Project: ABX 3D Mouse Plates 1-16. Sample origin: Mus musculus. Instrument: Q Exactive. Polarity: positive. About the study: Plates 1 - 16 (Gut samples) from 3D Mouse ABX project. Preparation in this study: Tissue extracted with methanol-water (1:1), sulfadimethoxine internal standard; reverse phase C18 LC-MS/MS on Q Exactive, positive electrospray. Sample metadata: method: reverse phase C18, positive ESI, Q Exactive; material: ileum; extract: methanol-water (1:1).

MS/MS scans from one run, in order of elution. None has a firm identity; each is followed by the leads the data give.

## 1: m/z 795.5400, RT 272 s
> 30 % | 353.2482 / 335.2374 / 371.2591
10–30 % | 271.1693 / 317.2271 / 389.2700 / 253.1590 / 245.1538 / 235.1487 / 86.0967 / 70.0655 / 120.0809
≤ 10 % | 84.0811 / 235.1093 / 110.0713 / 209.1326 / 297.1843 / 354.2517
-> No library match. No formula scored well. By mass alone: 120.0809 C8H10N+, 110.0713 C5H8N3+, 86.0967 C5H12N+, 84.0811 C5H10N+, 70.0655 C4H8N+.

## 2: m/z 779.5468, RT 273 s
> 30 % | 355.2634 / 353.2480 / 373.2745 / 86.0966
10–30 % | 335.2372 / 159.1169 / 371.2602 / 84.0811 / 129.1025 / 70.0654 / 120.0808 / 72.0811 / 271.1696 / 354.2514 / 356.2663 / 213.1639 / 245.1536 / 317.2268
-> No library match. No formula scored well. By mass alone: 159.1169 C12H15+, 120.0808 C8H10N+, 86.0966 C5H12N+, 84.0811 C5H10N+, 72.0811 C4H10N+, 70.0654 C4H8N+.

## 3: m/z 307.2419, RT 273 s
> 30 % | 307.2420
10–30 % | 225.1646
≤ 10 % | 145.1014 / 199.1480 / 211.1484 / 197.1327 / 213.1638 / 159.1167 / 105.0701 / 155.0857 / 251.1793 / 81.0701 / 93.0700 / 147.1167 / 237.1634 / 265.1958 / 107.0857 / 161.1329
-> Best ion formula, uncertain: C23H31+. Another ion of the same compound would help confirm this.
Assigned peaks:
  81.0701 = C6H9+
  93.0700 = C7H9+
  105.0701 = C8H9+
  107.0857 = C8H11+
  145.1014 = C11H13+
  147.1167 = C11H15+
  155.0857 = C12H11+
  159.1167 = C12H15+
  161.1329 = C12H17+
  197.1327 = C15H17+
  199.1480 = C15H19+
  211.1484 = C16H19+
  213.1638 = C16H21+
  225.1646 = C17H21+
  237.1634 = C18H21+
  251.1793 = C19H23+
  265.1958 = C20H25+
  307.2420 = precursor

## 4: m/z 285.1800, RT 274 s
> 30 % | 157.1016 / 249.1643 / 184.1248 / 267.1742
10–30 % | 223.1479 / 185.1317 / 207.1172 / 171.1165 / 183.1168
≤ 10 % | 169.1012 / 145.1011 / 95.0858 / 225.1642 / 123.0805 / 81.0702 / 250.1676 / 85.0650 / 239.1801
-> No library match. No formula scored well. By mass alone: 123.0805 C8H11O+, 95.0858 C7H11+, 81.0702 C6H9+.

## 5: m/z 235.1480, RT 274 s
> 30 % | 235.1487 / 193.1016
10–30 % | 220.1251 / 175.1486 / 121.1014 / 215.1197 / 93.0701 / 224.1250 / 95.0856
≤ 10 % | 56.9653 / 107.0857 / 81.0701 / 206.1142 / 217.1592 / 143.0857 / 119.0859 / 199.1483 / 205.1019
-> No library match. Ranked ion formulas (unconfirmed): C18H19+ (score 0.50, explains 75%). Neutral losses: C3H6 to 193.1016. By mass alone: 143.0857 C11H11+, 119.0859 C9H11+.

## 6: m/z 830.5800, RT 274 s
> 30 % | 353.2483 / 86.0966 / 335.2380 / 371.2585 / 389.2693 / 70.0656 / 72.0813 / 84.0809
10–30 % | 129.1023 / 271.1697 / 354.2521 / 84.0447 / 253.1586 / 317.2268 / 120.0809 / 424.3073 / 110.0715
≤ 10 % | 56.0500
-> Tentatively 7-Ketodeoxycholic acid, CC(CCC(=O)O)C1CCC2C3C(=O)CC4CC(O)CCC4(C)C3CC(O)C12C (C24H38O5, [2M+NH4]+). Likely class: Steroids and steroid derivatives. Another ion of the same compound would help confirm this.
Assigned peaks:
  56.0500 = C3H6N+
  70.0656 = C4H8N+
  72.0813 = C4H10N+
  84.0447 = C4H6NO+
  84.0809 = C5H10N+
  86.0966 = C5H12N+
  120.0809 = C8H10N+
  253.1586 = C18H21O+
  271.1697 = C18H23O2+
  317.2268 = C24H29+
  335.2380 = C24H31O+
  353.2483 = C24H33O2+
  371.2585 = C24H35O3+
  389.2693 = C24H37O4+
  424.3073 = C24H42NO5+

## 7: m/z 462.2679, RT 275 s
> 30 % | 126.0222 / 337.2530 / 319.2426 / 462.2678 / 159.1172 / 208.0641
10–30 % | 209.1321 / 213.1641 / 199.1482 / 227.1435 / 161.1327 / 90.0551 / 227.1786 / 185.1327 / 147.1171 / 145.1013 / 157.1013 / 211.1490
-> Best ion formula, uncertain: C26H40NO4S+.
Assigned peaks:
  90.0551 = C3H8NO2+
  126.0222 = C2H8NO3S+
  145.1013 = C11H13+
  147.1171 = C11H15+
  157.1013 = C12H13+
  159.1172 = C12H15+
  161.1327 = C12H17+
  185.1327 = C14H17+
  199.1482 = C15H19+
  208.0641 = C7H14NO4S+
  209.1321 = C16H17+
  211.1490 = C16H19+
  213.1641 = C16H21+
  227.1435 = C16H19O+
  319.2426 = C24H31+
  337.2530 = C24H33O+
  462.2678 = precursor

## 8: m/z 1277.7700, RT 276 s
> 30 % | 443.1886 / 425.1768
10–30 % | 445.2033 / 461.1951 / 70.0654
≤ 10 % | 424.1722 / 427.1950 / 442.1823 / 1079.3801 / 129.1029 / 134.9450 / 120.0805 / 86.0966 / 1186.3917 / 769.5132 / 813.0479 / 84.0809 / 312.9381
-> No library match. No formula scored well. By mass alone: 120.0805 C8H10N+, 86.0966 C5H12N+, 84.0809 C5H10N+, 70.0654 C4H8N+.

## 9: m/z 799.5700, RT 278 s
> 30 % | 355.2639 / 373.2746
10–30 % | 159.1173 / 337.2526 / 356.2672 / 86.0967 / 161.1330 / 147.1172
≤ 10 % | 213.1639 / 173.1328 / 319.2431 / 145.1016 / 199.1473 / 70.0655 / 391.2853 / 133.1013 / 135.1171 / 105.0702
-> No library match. No formula scored well. By mass alone: 173.1328 C13H17+, 161.1330 C12H17+, 159.1173 C12H15+, 147.1172 C11H15+, 145.1016 C11H13+, 135.1171 C10H15+, 133.1013 C10H13+, 105.0702 C8H9+, 86.0967 C5H12N+, 70.0655 C4H8N+.

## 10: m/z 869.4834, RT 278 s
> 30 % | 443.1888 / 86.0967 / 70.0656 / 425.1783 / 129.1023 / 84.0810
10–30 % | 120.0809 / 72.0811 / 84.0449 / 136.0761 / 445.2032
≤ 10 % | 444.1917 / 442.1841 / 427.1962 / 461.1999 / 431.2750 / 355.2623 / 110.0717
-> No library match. No formula scored well. By mass alone: 136.0761 C8H10NO+, 120.0809 C8H10N+, 110.0717 C5H8N3+, 86.0967 C5H12N+, 84.0810 C5H10N+, 84.0449 C4H6NO+, 72.0811 C4H10N+, 70.0656 C4H8N+.

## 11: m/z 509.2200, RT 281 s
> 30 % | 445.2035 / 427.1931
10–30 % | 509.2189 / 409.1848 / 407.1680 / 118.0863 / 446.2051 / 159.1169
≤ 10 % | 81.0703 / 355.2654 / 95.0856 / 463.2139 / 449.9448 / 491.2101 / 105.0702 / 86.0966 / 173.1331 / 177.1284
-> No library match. No formula scored well. Neutral losses: CH2O2 + H2O to 445.2035. By mass alone: 159.1169 C12H15+, 118.0863 C5H12NO2+, 95.0856 C7H11+, 81.0703 C6H9+.

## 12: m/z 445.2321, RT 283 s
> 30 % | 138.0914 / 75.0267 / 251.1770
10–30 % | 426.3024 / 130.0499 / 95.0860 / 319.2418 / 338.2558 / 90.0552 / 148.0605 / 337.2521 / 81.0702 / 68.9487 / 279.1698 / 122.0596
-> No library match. No formula scored well. By mass alone: 138.0914 C8H12NO+, 130.0499 C5H8NO3+, 95.0860 C7H11+, 90.0552 C3H8NO2+, 81.0702 C6H9+.

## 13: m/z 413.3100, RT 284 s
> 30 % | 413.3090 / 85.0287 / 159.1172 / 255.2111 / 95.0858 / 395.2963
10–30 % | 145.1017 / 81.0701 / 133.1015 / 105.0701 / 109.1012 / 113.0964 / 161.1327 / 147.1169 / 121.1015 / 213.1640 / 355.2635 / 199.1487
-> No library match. No formula scored well. By mass alone: 161.1327 C12H17+, 159.1172 C12H15+, 147.1169 C11H15+, 145.1017 C11H13+, 133.1015 C10H13+, 121.1015 C9H13+, 113.0964 C7H13O+, 109.1012 C8H13+, 105.0701 C8H9+, 95.0858 C7H11+, 85.0287 C4H5O2+, 81.0701 C6H9+.

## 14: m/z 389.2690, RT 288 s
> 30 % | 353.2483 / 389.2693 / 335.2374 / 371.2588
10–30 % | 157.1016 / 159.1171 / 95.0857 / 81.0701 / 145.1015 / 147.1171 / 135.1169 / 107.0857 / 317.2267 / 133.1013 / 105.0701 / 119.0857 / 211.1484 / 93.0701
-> [M+H-2H2O]+ of C24H40O6; probably CC(CCC(=O)O)C1CCC2C3C(O)C(O)C4CC(O)CCC4(C)C3CC(O)C12C or a near isomer.
Assigned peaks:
  81.0701 = C6H9+
  93.0701 = C7H9+
  95.0857 = C7H11+
  105.0701 = C8H9+
  107.0857 = C8H11+
  119.0857 = C9H11+
  133.1013 = C10H13+
  135.1169 = C10H15+
  145.1015 = C11H13+
  147.1171 = C11H15+
  157.1016 = C12H13+
  159.1171 = C12H15+
  211.1484 = C16H19+
  317.2267 = C24H29+
  335.2374 = C24H31O+
  353.2483 = C24H33O2+
  371.2588 = C24H35O3+
  389.2693 = precursor
Structure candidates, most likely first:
  0.11 3beta,7alpha,12alpha-Trihydroxychol-5-en-24-oic Acid, CC(CCC(=O)O)C1CCC2C3C(O)C=C4CC(O)CCC4(C)C3CC(O)C12C as [M+H-H2O]+
  0.05 CC(CCC(=O)O)C1CCC2C3C(O)C(O)C4CC(O)CCC4(C)C3CC(O)C12C as [M+H-2H2O]+
  0.04 CC(CCC(=O)O)C1CCC2C3C(=O)C(O)C4CC(O)CCC4(C)C3CCC12C as [M+H-H2O]+
  0.80 not listed

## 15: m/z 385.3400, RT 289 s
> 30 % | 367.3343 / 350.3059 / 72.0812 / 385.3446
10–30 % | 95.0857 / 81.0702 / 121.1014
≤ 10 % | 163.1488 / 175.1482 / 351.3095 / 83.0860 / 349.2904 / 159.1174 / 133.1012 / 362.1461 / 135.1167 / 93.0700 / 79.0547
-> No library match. No formula scored well. By mass alone: 163.1488 C12H19+, 159.1174 C12H15+, 135.1167 C10H15+, 133.1012 C10H13+, 121.1014 C9H13+, 95.0857 C7H11+, 93.0700 C7H9+, 83.0860 C6H11+, 81.0702 C6H9+, 72.0812 C4H10N+.

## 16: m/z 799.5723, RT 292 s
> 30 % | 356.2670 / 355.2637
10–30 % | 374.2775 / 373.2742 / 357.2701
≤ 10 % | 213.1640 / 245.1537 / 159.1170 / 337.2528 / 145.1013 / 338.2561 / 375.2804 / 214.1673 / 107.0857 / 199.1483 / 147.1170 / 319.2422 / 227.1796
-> Best ion formula, uncertain: C48H79O9+. Another ion of the same compound would help confirm this. Some main peaks are unassigned, so the spectrum may be mixed.

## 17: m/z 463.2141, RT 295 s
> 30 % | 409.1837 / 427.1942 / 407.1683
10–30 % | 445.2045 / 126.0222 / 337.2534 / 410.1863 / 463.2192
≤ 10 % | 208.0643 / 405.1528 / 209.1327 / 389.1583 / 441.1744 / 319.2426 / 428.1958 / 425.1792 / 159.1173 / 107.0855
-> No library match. No formula scored well. Neutral losses: H2O to 445.2045, 2 H2O to 427.1942, 3 H2O to 409.1837.

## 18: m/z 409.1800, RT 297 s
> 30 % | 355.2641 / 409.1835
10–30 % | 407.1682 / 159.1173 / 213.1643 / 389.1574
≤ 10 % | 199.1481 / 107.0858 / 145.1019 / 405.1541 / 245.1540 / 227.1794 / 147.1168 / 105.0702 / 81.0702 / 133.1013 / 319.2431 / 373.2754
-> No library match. No formula scored well. By mass alone: 159.1173 C12H15+, 147.1168 C11H15+, 145.1019 C11H13+, 133.1013 C10H13+, 107.0858 C8H11+, 105.0702 C8H9+, 81.0702 C6H9+.

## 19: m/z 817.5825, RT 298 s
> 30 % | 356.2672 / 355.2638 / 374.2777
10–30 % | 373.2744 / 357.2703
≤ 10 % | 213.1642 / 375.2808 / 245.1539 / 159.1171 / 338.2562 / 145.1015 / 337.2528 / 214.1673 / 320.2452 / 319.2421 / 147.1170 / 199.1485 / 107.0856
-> Ion formula C48H81O10+; adduct and structure open. Some main peaks are unassigned, so the spectrum may be mixed.

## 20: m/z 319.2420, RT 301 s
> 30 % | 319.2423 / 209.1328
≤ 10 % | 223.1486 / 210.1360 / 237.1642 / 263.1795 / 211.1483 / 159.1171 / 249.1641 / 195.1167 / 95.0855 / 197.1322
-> Best ion formula, uncertain: C24H31+. A better scan would help confirm this.
Assigned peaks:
  159.1171 = C12H15+
  209.1328 = C16H17+
  211.1483 = C16H19+
  223.1486 = C17H19+
  237.1642 = C18H21+
  263.1795 = C20H23+
  319.2423 = precursor

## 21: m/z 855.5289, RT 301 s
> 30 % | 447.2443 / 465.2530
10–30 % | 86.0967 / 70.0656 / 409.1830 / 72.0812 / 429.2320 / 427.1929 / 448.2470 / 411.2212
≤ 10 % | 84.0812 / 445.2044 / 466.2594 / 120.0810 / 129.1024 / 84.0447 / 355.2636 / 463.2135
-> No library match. No formula scored well. By mass alone: 120.0810 C8H10N+, 86.0967 C5H12N+, 84.0812 C5H10N+, 84.0447 C4H6NO+, 72.0812 C4H10N+, 70.0656 C4H8N+.

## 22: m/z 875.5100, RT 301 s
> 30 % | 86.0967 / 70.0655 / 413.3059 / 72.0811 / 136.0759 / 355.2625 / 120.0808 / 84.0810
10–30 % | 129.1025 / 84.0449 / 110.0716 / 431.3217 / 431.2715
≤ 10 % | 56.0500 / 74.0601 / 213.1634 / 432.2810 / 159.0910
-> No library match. No formula scored well. By mass alone: 136.0759 C8H10NO+, 120.0808 C8H10N+, 110.0716 C5H8N3+, 86.0967 C5H12N+, 84.0810 C5H10N+, 84.0449 C4H6NO+, 74.0601 C3H8NO+, 72.0811 C4H10N+, 70.0655 C4H8N+, 56.0500 C3H6N+.

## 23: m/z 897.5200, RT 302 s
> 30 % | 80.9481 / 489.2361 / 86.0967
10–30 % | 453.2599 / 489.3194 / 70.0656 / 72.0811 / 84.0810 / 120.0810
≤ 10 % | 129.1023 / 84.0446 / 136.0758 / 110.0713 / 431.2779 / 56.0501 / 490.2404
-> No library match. No formula scored well. By mass alone: 136.0758 C8H10NO+, 120.0810 C8H10N+, 86.0967 C5H12N+, 84.0810 C5H10N+, 84.0446 C4H6NO+, 72.0811 C4H10N+, 70.0656 C4H8N+.

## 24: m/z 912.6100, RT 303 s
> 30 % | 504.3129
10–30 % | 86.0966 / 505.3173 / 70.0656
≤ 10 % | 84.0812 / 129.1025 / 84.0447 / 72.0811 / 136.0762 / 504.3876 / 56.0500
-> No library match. No formula scored well. By mass alone: 136.0762 C8H10NO+, 86.0966 C5H12N+, 84.0812 C5H10N+, 84.0447 C4H6NO+, 72.0811 C4H10N+, 70.0656 C4H8N+.

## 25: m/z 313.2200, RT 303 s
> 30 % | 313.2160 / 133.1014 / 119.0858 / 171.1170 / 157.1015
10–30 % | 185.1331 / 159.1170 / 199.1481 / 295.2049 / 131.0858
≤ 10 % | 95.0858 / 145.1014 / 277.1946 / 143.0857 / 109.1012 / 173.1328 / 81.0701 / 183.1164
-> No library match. Ranked ion formulas (unconfirmed): C18H33O2S+ (score 0.09, explains 75%). By mass alone: 109.1012 C8H13+, 95.0858 C7H11+.
